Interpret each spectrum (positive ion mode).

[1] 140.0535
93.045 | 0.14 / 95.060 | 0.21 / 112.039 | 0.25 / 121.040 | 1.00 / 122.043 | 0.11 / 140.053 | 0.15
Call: Likely Urocanic acid, O=C(O)C=Cc1cnc[nH]1 (C6H6N2O2, [M+H]+). The selected precursor is its M+1 isotope peak. Observed at 21 s.

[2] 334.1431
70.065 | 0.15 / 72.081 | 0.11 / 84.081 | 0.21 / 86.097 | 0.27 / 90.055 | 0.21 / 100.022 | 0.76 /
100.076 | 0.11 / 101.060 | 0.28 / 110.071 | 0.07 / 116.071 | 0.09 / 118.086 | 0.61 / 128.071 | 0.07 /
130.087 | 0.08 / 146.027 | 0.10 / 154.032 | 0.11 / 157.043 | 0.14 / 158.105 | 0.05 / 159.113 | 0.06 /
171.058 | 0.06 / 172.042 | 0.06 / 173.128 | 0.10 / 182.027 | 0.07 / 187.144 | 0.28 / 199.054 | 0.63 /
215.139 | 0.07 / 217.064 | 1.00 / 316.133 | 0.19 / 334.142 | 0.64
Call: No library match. Formula candidates: C13H24N3O5S+, score 0.39. Mass differences fit H2O to 316.133. Small ions: 130.087 C6H12NO2+, 128.071 C6H10NO2+, 118.086 C5H12NO2+, 116.071 C5H10NO2+, 101.060 C5H9O2+, 100.076 C5H10NO+, 90.055 C3H8NO2+, 86.097 C5H12N+, 84.081 C5H10N+, 72.081 C4H10N+, 70.065 C4H8N+. Observed at 30 s.

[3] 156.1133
53.940 | 0.03 / 56.965 | 0.03 / 72.081 | 0.23 C4H10N+ (loss of C3H4N2O) / 72.937 | 0.11 / 81.070 | 0.03 C6H9+ (loss of CH5N3O) / 86.097 | 0.83 C5H12N+ (loss of C2H2N2O) /
87.100 | 0.03 / 90.948 | 0.04 / 109.065 | 0.03 / 110.060 | 0.06 C6H8NO+ (loss of CH6N2) / 110.071 | 0.17 C5H8N3+ (loss of C2H6O) / 111.044 | 0.04 /
113.964 | 0.16 / 115.964 | 0.04 / 126.956 | 0.03 / 128.118 | 0.22 C6H14N3+ (loss of CO) / 131.974 | 0.07 / 132.978 | 0.03 /
138.019 | 0.04 / 138.055 | 0.15 / 156.113 | 1.00 precursor
Call: C7H14N3O+; most likely C7H13N3O as [M+H]+. No structure assigned. Observed at 32 s.

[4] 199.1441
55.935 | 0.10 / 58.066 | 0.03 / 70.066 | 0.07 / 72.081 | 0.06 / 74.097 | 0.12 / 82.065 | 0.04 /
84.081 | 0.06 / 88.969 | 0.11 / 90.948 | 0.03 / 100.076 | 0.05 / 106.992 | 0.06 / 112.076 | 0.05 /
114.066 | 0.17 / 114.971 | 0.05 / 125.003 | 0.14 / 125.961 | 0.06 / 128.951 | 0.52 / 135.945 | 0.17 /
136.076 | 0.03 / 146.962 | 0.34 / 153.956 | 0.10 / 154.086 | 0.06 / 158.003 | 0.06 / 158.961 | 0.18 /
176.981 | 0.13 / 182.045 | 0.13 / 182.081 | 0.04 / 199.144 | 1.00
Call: Reads as inorganic or metal-containing ion. Observed at 44 s.

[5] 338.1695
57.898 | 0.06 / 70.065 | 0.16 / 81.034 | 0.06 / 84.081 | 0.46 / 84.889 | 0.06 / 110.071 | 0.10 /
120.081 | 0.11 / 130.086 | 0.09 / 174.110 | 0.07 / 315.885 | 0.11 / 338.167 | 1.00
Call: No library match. No formula scored well. Small ions: 130.086 C6H12NO2+, 120.081 C8H10N+, 110.071 C5H8N3+, 84.081 C5H10N+, 81.034 C5H5O+, 70.065 C4H8N+. Observed at 48 s.

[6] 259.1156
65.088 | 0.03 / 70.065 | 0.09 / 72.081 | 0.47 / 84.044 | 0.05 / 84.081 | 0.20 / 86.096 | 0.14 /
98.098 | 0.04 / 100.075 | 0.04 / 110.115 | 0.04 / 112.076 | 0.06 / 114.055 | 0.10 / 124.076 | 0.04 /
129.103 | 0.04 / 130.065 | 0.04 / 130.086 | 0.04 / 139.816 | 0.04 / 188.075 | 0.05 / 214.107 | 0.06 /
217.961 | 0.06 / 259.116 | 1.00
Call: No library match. No formula scored well. Small ions: 130.086 C6H12NO2+, 130.065 C9H8N+, 129.103 C6H13N2O+, 124.076 C7H10NO+, 114.055 C5H8NO2+, 112.076 C6H10NO+, 86.096 C5H12N+, 84.081 C5H10N+, 84.044 C4H6NO+, 72.081 C4H10N+, 70.065 C4H8N+. Observed at 58 s.

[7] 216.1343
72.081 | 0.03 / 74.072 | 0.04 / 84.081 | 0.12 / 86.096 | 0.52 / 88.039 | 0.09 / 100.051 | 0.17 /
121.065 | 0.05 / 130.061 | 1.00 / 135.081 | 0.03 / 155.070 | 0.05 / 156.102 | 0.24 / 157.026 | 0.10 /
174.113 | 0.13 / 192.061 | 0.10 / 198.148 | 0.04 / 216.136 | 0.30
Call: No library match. Formula candidates: C9H18N3O3+, score 0.49. Small ions: 174.113 C8H16NO3+, 156.102 C8H14NO2+, 155.070 C8H11O3+, 88.039 C3H6NO2+, 86.096 C5H12N+, 84.081 C5H10N+. Observed at 61 s.

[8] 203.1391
60.045 | 0.07 C2H6NO+ (loss of C7H13NO2) / 61.029 | 0.05 C2H5O2+ (loss of C7H14N2O) / 72.081 | 0.07 C4H10N+ (loss of C5H9NO3) / 83.049 | 0.07 C5H7O+ (loss of C4H12N2O2) / 84.045 | 0.09 C4H6NO+ (loss of C5H13NO2) / 84.081 | 0.26 C5H10N+ (loss of C4H9NO3) /
84.960 | 0.25 / 86.096 | 0.77 C5H12N+ (loss of C4H7NO3) / 93.070 | 0.06 C7H9+ (loss of C2H10N2O3) / 102.970 | 0.05 / 112.075 | 0.04 / 112.112 | 0.10 C7H14N+ (loss of C2H5NO3) /
114.091 | 0.05 C6H12NO+ (loss of C3H7NO2) / 126.055 | 0.21 C6H8NO2+ (loss of C3H11NO) / 129.139 | 0.28 C7H17N2+ (loss of C2H2O3) / 132.102 | 0.97 C6H14NO2+ (loss of C3H5NO) / 138.055 | 0.28 / 139.982 | 0.42 /
142.086 | 0.05 C7H12NO2+ (loss of C2H7NO) / 144.065 | 0.07 C6H10NO3+ (loss of C3H9N) / 157.134 | 0.09 C8H17N2O+ (loss of CH2O2) / 162.007 | 0.21 / 163.002 | 0.06 / 163.027 | 0.06 /
176.071 | 1.00 / 184.133 | 0.05 / 197.000 | 0.04 / 203.137 | 0.05 precursor
Call: C9H19N2O3+; most likely C9H18N2O3 as [M+H]+. No structure assigned. Likely class: Carboxylic acids and derivatives. Observed at 64 s.
Chance of each structure for C9H18N2O3 [M+H]+: Ala-Leu, CC(C)CC(NC(=O)C(C)N)C(=O)O: 36%; Ala-Ile, CCC(C)C(NC(=O)C(C)N)C(=O)O: 24%; not listed: 40%

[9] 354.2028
60.915 | 0.03 / 69.034 | 0.05 C4H5O+ / 70.066 | 0.06 C4H8N+ / 81.034 | 0.06 C5H5O+ / 84.014 | 0.03 / 84.081 | 0.07 C5H10N+ /
95.060 | 0.04 C5H7N2+ / 110.071 | 0.49 C5H8N3+ / 112.087 | 0.04 C5H10N3+ / 116.071 | 0.05 C5H10NO2+ / 156.077 | 0.18 C6H10N3O2+ (loss of C11H18O3) / 221.056 | 0.22 /
301.254 | 0.03 / 308.163 | 0.06 / 308.196 | 0.47 C16H26N3O3+ (loss of CH2O2) / 308.899 | 0.07 / 330.937 | 0.04 / 337.103 | 0.04 /
354.203 | 1.00 precursor
Call: C17H28N3O5+; most likely C17H27N3O5 as [M+H]+. No structure assigned. Likely class: Carboxylic acids and derivatives. Observed at 73 s.
Chance of each structure for C17H27N3O5 [M+H]+: O=C(O)CCCCCCCCCC(=O)NC(Cc1cnc[nH]1)C(=O)O (in silico): 18%; CCCCCC1OC(O)CC1n1cnc(CC(NC(C)=O)C(=O)O)c1: 3%; not listed: 79%

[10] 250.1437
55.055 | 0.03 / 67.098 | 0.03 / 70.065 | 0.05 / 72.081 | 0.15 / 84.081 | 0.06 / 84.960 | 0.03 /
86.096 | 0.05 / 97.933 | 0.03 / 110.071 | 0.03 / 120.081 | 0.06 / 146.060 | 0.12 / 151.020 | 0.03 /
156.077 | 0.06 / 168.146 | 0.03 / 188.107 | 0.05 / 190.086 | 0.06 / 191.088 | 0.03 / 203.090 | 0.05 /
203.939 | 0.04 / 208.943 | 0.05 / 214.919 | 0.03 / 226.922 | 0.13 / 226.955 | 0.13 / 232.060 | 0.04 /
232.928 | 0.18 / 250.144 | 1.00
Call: Tentative composition C14H20NO3+. Observed at 79 s.

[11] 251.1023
59.050 | 0.04 C3H7O+ (loss of C9H8N2O3) / 72.081 | 0.28 C4H10N+ (loss of C8H5NO4) / 84.081 | 0.22 C5H10N+ (loss of C7H5NO4) / 84.960 | 0.23 / 86.096 | 0.11 / 107.019 | 0.05 /
110.071 | 0.06 / 120.081 | 0.07 C8H10N+ (loss of C4H5NO4) / 132.080 | 0.06 C9H10N+ (loss of C3H5NO4) / 156.077 | 0.23 / 175.039 | 0.05 C10H7O3+ (loss of C2H8N2O) / 200.918 | 0.07 /
205.098 | 0.19 C11H13N2O2+ (loss of CH2O2) / 207.077 | 0.32 C10H11N2O3+ (loss of C2H4O) / 210.951 | 0.10 / 218.929 | 0.08 / 228.913 | 0.11 / 232.930 | 0.08 /
233.092 | 0.85 C12H13N2O3+ (loss of H2O) / 251.103 | 1.00 precursor
Call: C12H15N2O4+; most likely C12H14N2O4 as [M+H]+. No structure assigned. A better scan would help confirm this. Observed at 84 s.

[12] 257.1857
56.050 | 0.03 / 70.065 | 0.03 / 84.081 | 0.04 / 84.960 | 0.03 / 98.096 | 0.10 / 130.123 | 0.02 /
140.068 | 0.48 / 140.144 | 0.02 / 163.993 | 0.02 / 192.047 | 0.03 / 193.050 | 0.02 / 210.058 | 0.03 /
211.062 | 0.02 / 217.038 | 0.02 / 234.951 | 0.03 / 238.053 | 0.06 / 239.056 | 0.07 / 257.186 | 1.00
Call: Tentative composition C13H25N2O3+. The call may need more than this one scan. Observed at 103 s.

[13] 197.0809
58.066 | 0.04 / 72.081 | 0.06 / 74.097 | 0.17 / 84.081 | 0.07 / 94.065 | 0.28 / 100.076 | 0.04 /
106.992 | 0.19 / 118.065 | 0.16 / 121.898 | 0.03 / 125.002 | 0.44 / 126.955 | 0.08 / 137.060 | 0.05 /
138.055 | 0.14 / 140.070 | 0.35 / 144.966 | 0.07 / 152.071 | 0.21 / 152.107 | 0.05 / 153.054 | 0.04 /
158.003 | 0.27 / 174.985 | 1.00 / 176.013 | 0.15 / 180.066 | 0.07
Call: Tentative composition C10H13O4+. Another ion of the same compound would help confirm this. Some main peaks are unassigned, so the spectrum may be mixed. Observed at 108 s.

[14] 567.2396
81.034 | 0.08 C5H5O+ / 84.045 | 0.07 C4H6NO+ / 108.044 | 0.25 C6H6NO+ / 109.028 | 0.29 C6H5O2+ / 122.061 | 0.08 C7H8NO+ / 126.055 | 1.00 C6H8NO2+ /
138.055 | 0.81 C7H8NO2+ / 140.069 | 0.06 / 144.065 | 0.23 C6H10NO3+ / 150.055 | 0.35 C8H8NO2+ / 150.136 | 0.05 / 168.066 | 0.88 C8H10NO3+ /
186.075 | 0.28 C8H12NO4+ / 194.230 | 0.05 / 204.087 | 0.52 C8H14NO5+ / 224.092 | 0.50 C11H14NO4+ / 242.103 | 0.09 C11H16NO5+ / 246.825 | 0.06 /
280.130 | 0.06 / 326.000 | 0.06 C8H8NO13+ / 382.237 | 0.06
Call: C23H39N2O14+; most likely C23H38N2O14 as [M+H]+. No structure assigned. Likely class: Organooxygen compounds. Observed at 111 s.
Chance of each structure for C23H38N2O14 [M+H]+: CCCC(=O)OCC1OC(O)C(NC(C)=O)C(OC(C)C(=O)O)C1OC1OC(CO)C(O)C(O)C1NC(C)=O (in silico): 15%; not listed: 85%

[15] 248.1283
55.055 | 0.07 C4H7+ (loss of C10H11NO3) / 58.959 | 0.04 / 70.066 | 0.04 C4H8N+ (loss of C10H10O3) / 84.063 | 0.04 / 84.081 | 0.10 C5H10N+ (loss of C9H8O3) / 84.960 | 0.05 /
86.097 | 0.39 C5H12N+ (loss of C9H6O3) / 87.100 | 0.07 / 101.060 | 0.10 C5H9O2+ (loss of C9H9NO) / 124.087 | 0.09 / 133.102 | 0.04 C10H13+ (loss of C4H5NO3) / 146.060 | 0.07 C9H8NO+ (loss of C5H10O2) /
148.076 | 0.53 C9H10NO+ (loss of C5H8O2) / 192.911 | 0.09 / 202.087 | 0.06 C12H12NO2+ (loss of C2H6O) / 220.906 | 0.07 / 224.927 | 0.09 / 248.127 | 1.00 precursor
Call: Tentative composition C14H18NO3+. Observed at 115 s.

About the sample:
Organism or sample type: Mus musculus
MS platform: Q Exactive
Study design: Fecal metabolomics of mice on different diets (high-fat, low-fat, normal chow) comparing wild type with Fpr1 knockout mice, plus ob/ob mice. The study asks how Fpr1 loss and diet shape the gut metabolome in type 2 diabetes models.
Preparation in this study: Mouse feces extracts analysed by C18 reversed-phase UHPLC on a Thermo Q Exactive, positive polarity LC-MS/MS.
Sample: medium: normal chow diet; material: feces; genotype: Fpr1 knockout
Dataset: SEED - Fpr1
